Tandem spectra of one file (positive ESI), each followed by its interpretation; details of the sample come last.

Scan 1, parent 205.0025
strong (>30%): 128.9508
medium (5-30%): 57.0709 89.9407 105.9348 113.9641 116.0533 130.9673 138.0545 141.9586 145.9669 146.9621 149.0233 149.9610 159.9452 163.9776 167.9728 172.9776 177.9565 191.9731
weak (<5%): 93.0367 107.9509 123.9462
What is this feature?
Likely inorganic or metal-containing ion. (p = 0.80). Elutes at 11.1 min. Collision energy 30.

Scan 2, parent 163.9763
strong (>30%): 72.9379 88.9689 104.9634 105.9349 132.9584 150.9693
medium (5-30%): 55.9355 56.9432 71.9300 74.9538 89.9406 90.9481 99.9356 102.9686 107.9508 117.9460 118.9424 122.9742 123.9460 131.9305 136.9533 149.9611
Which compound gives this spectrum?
Likely inorganic or metal-containing ion. (p = 0.80). Elutes at 11.0 min. Collision energy 30.

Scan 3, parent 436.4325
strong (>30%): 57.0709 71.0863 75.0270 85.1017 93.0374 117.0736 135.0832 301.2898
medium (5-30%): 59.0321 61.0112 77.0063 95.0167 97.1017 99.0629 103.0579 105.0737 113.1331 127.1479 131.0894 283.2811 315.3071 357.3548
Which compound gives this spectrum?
Fragments with one fitting formula: 113.1331 C8H17+, 97.1017 C7H13+, 85.1017 C6H13+, 71.0863 C5H11+. No formula scored well. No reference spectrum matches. Elutes at 10.9 min. Collision energy 30.

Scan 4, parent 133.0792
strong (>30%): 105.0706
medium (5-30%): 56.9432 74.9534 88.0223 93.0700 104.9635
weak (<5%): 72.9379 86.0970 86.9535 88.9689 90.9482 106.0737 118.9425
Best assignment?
Ion formula probably C5H13N2S+. Some main peaks are unassigned, so the spectrum may be mixed. Elutes at 11.0 min. Collision energy 30.

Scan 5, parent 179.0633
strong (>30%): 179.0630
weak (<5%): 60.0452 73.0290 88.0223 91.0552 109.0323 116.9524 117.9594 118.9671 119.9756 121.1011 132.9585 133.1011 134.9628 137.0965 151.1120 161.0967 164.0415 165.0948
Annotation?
No formula scored well. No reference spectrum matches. Elutes at 11.0 min. Collision energy 30.

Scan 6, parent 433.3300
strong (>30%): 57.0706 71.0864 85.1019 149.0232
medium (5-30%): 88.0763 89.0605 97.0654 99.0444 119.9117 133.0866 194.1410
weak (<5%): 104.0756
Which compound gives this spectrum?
Ion C27H45O4+, likely [M+H]+ of C27H44O4; structure open. (p = 0.91). Elutes at 11.0 min. Collision energy 30.
Fragment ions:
149.0232: C8H5O3+
99.0444: C5H7O2+
97.0654: C6H9O+
85.1019: C6H13+
71.0864: C5H11+
57.0706: C4H9+
Candidates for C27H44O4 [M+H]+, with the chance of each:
14% CC(C)CCCCCCCOC(=O)c1ccccc1C(=O)OCCCCCCC(C)C
9% 2-O-decyl 1-O-nonyl benzene-1,2-dicarboxylate, CCCCCCCCCCOC(=O)c1ccccc1C(=O)OCCCCCCCCC
77% something else

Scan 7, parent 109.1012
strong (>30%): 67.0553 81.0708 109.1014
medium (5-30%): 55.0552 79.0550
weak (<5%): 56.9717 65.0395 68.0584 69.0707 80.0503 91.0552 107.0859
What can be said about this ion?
Ion formula C8H13+; adduct and structure open. A better scan would help confirm this. (p = 0.98). Elutes at 11.0 min. Collision energy 30.
Fragment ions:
109.1014: C8H13+ (precursor)
81.0708: C6H9+
79.0550: C6H7+
69.0707: C5H9+
67.0553: C5H7+
55.0552: C4H7+

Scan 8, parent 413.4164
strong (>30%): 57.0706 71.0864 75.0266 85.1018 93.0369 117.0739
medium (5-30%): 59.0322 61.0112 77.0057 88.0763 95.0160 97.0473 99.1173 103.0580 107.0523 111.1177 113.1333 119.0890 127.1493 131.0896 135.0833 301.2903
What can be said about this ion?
Fragments with one fitting formula: 113.1333 C8H17+, 111.1177 C8H15+, 99.1173 C7H15+, 88.0763 C4H10NO+, 85.1018 C6H13+, 57.0706 C4H9+. No formula scored well. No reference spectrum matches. Elutes at 11.0 min. Collision energy 30.

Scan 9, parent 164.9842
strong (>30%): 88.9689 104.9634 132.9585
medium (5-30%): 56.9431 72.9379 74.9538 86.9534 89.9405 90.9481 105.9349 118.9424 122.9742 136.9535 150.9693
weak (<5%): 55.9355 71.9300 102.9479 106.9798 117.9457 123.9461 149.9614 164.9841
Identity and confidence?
Likely inorganic or metal-containing ion. (p = 0.80). Elutes at 11.0 min. Collision energy 30.

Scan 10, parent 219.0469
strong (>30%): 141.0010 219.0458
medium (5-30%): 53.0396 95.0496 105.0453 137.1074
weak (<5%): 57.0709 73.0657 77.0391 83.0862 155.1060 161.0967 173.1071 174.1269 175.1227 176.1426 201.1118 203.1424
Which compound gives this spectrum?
Losses from the precursor: C6H6 to 141.0010. Formula candidates: C12H11O2S+, score 0.80. Under C12H11O2S+: fragments: 141.0010 C6H5O2S+, 95.0496 C6H7O+, 53.0396 C4H5+. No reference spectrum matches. Elutes at 10.9 min. Collision energy 30.

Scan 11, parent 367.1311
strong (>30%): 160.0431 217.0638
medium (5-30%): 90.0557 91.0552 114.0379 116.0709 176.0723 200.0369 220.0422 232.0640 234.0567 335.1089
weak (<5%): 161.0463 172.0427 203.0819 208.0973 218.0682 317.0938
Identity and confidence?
[M+H]+ of C17H22N2O5S, probably COC(=O)C(NC(=O)Cc1ccccc1)C1NC(C(=O)O)C(C)(C)S1. Class: Carboxylic acids and derivatives. (p = 0.72). Elutes at 11.0 min. Collision energy 30.
Fragment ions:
208.0973: C11H14NO3+
203.0819: C11H11N2O2+
160.0431: C6H10NO2S+
116.0709: C5H10NO2+
114.0379: C5H8NS+
91.0552: C7H7+ benzyl/tropylium
90.0557: C3H8NO2+
Candidates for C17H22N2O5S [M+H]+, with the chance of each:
72% COC(=O)C(NC(=O)Cc1ccccc1)C1NC(C(=O)O)C(C)(C)S1
28% something else

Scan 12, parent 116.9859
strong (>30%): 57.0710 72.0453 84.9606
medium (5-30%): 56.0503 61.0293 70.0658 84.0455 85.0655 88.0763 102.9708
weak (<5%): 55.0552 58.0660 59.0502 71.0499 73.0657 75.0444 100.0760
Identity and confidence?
Losses from the precursor: CH4O to 84.9606. No formula scored well. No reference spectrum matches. Elutes at 10.9 min. Collision energy 30.

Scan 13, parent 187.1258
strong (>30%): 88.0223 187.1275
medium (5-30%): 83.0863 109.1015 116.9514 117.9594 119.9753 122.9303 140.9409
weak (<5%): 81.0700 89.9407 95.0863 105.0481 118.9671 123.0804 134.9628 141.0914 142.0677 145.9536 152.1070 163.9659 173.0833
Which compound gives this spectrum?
[M+H]+ of C9H18N2S; best candidate, uncertain: 3-cyclohexyl-1,1-dimethylthiourea, CN(C)C(=S)NC1CCCCC1. (p = 0.61). Elutes at 11.0 min. Collision energy 30.
Fragment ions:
187.1275: C9H19N2S+ (precursor)
109.1015: C8H13+
88.0223: C3H6NS+
83.0863: C6H11+
Candidates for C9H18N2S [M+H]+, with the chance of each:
61% 3-cyclohexyl-1,1-dimethylthiourea, CN(C)C(=S)NC1CCCCC1
39% something else

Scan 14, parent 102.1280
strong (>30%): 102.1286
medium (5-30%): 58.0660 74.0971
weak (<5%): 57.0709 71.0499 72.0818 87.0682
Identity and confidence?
Losses from the precursor: C2H4 to 74.0971. Fragments with one fitting formula: 74.0971 C4H12N+. No formula scored well. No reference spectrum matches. Elutes at 10.9 min. Collision energy 30.

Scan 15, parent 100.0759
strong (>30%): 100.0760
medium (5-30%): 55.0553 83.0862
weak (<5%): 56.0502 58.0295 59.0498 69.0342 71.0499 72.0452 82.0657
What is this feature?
Ion formula probably C5H10NO+. (p = 0.85). Elutes at 11.0 min. Collision energy 30.
Fragment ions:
100.0760: C5H10NO+ (precursor)
82.0657: C5H8N+
72.0452: C3H6NO+
71.0499: C4H7O+
69.0342: C4H5O+
59.0498: C3H7O+
58.0295: C2H4NO+
56.0502: C3H6N+
55.0553: C4H7+

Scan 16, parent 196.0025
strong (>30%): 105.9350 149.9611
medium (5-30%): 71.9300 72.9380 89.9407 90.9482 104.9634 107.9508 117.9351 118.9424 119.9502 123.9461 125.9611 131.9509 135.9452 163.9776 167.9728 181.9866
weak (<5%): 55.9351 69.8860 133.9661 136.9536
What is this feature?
Likely inorganic or metal-containing ion. (p = 0.80). Elutes at 11.0 min. Collision energy 30.

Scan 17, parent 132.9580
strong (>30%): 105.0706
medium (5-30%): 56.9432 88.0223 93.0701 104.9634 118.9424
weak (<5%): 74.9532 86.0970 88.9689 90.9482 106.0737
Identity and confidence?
No formula scored well. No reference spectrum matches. The spectrum may be mixed. Elutes at 11.0 min. Collision energy 30.

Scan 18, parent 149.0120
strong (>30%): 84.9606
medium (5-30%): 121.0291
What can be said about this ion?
Likely inorganic or metal-containing ion. A better scan would help confirm this. (p = 0.78). Elutes at 11.0 min. Collision energy 30.

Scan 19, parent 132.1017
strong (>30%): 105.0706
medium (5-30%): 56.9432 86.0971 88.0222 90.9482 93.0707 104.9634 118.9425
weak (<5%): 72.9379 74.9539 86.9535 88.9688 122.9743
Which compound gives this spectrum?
Ion formula C6H14NO2+; adduct and structure open. Some main peaks are unassigned, so the spectrum may be mixed. Elutes at 11.0 min. Collision energy 30.

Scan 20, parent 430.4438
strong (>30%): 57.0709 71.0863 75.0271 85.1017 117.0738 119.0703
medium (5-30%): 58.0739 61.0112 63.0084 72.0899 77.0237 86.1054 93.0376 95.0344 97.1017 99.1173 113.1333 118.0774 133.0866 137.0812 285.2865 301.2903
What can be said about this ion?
Fragments with one fitting formula: 137.0812 C5H13O4+, 133.0866 C6H13O3+, 119.0703 C5H11O3+, 113.1333 C8H17+, 99.1173 C7H15+, 97.1017 C7H13+, 85.1017 C6H13+, 77.0237 C2H5O3+. No formula scored well. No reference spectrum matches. Elutes at 10.9 min. Collision energy 30.

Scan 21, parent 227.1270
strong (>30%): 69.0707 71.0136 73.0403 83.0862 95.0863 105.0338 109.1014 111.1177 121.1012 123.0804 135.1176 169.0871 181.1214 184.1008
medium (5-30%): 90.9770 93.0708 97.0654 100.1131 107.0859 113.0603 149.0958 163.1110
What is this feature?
Ion C12H19O4+, likely [M+H]+ of C12H18O4; structure open. (p = 0.96). Elutes at 11.0 min. Collision energy 30.
Fragment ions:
169.0871: C9H13O3+
149.0958: C10H13O+
135.1176: C10H15+
123.0804: C8H11O+
121.1012: C9H13+
113.0603: C6H9O2+
111.1177: C8H15+
109.1014: C8H13+
107.0859: C8H11+
105.0338: C7H5O+
97.0654: C6H9O+
95.0863: C7H11+
93.0708: C7H9+
83.0862: C6H11+
71.0136: C3H3O2+
69.0707: C5H9+

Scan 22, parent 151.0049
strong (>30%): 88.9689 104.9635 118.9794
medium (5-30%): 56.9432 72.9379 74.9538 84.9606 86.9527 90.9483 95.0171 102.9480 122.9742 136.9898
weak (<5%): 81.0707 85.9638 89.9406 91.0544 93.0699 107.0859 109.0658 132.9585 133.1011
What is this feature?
Likely inorganic or metal-containing ion. (p = 0.80). Elutes at 10.9 min. Collision energy 30.

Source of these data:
Sample origin: Homo sapiens
MS platform: Agilent 6545 QTOF
Sample metadata: genotype: control (empty vector); strain: MDA-MB-231; extract: 80% methanol; material: breast cancer cells; chromatography: Reversed phase; Agilent InfityLab Poroshell 120 SB-C18 (100 x 2.1mm, 2.7um)
Project: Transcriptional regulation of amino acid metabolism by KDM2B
